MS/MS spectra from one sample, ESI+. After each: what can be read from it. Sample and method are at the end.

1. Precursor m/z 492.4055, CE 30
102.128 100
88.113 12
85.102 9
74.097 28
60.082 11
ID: Ion formula probably C30H54NO4+. The spectrum may be mixed. Elutes at 941 s.
Annotated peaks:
  85.102 = C6H13+

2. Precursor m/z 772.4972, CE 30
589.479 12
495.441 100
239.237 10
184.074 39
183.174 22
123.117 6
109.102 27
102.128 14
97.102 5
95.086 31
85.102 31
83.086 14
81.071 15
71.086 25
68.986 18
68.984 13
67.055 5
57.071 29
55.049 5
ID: Ion formula probably C37H75NO13P+. Class: Glycerophospholipids. Elutes at 938 s.
Annotated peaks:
  495.441 = C31H59O4+
  239.237 = C16H31O+
  184.074 = C5H15NO4P+
  183.174 = C12H23O+
  123.117 = C9H15+
  109.102 = C8H13+
  97.102 = C7H13+
  95.086 = C7H11+
  85.102 = C6H13+
  83.086 = C6H11+
  81.071 = C6H9+
  71.086 = C5H11+
  67.055 = C5H7+
  57.071 = C4H9+

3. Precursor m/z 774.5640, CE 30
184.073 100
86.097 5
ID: Probably PC 34:2;O, C42H80NO9P, as [M+H]+. Elutes at 923 s.
Annotated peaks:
  184.073 = C5H15NO4P+
  86.097 = C5H12N+

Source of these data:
Species: Homo sapiens
MS platform: Thermo Q Exactive Orbitrap
Strain: MiaPaCa-2
Material: pancreatic cancer cells
Extract: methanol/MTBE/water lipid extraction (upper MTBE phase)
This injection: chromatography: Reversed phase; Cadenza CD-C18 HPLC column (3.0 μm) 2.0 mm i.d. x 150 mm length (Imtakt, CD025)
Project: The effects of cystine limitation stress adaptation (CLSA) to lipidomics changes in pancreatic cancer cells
